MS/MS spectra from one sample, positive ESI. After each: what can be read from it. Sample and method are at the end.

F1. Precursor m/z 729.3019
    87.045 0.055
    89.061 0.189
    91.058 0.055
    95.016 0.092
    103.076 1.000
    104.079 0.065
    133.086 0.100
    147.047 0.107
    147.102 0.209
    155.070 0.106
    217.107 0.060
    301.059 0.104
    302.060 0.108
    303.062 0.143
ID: Ion formula probably C32H50NaO17+. The call may need more than this one scan. Elutes at 462 s.
Peak formulas, by exact mass: 87.045 = C4H7O2+; 89.061 = C4H9O2+; 103.076 = C5H11O2+; 133.086 = C6H13O3+; 147.102 = C7H15O3+; 301.059 = C12H13O9+
Ranked candidates for C32H50O17 [M+Na]+: CC(O)CC(=O)OC(C)CC(=O)OC(C)CC(=O)OC(C)CC(=O)OC(C)CC(=O)OC(C)CC(=O)OC(C)CC(=O)OC(C)CC(=O)O (in silico), p=12%; not listed, p=88%

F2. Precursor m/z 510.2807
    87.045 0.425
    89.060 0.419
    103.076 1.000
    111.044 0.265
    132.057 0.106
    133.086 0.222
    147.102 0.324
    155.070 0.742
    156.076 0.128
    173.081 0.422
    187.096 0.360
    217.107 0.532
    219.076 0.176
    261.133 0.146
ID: By mass alone: 89.060 C4H9O2+, 87.045 C4H7O2+. Commonly read as 89.060 (polyethylene glycol unit), though other structures fit. Elutes at 240 s.

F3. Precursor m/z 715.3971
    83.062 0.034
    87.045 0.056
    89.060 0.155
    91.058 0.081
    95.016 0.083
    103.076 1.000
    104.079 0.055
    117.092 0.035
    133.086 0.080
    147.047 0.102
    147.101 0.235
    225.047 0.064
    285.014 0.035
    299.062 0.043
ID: By mass alone: 89.060 C4H9O2+, 87.045 C4H7O2+. Commonly read as 89.060 (polyethylene glycol unit), though other structures fit. Elutes at 549 s.

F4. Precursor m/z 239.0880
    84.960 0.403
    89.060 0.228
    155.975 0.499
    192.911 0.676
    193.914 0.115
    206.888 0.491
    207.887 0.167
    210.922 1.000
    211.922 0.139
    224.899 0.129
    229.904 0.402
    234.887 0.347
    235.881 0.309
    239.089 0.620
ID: The ion is C10H16NaO5+. Another ion of the same compound would help confirm this. Some main peaks are unassigned, so the spectrum may be mixed. Elutes at 663 s.

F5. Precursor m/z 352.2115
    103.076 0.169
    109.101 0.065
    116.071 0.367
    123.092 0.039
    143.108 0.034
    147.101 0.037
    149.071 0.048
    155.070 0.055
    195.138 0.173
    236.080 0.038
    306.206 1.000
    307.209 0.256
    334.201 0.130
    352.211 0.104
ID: Likely formula C19H29NO5 ([M+H]+, ion C19H30NO5+). Elutes at 260 s.
Peak formulas, by exact mass: 103.076 = C5H11O2+; 109.101 = C8H13+; 116.071 = C5H10NO2+; 195.138 = C12H19O2+; 306.206 = C18H28NO3+ (CH2O2 lost); 334.201 = C19H28NO4+ (H2O lost); 352.211 = C19H30NO5+ (precursor)

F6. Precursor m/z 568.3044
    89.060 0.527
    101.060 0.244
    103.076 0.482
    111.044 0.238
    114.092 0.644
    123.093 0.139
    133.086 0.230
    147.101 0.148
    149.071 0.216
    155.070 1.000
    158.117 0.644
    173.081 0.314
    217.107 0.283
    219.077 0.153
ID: By mass alone: 123.093 C7H11N2+, 89.060 C4H9O2+. Commonly read as 89.060 (polyethylene glycol unit), though other structures fit. Elutes at 267 s.

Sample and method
Organism or sample type: Homo sapiens
Mass spectrometer: Q Exactive
Study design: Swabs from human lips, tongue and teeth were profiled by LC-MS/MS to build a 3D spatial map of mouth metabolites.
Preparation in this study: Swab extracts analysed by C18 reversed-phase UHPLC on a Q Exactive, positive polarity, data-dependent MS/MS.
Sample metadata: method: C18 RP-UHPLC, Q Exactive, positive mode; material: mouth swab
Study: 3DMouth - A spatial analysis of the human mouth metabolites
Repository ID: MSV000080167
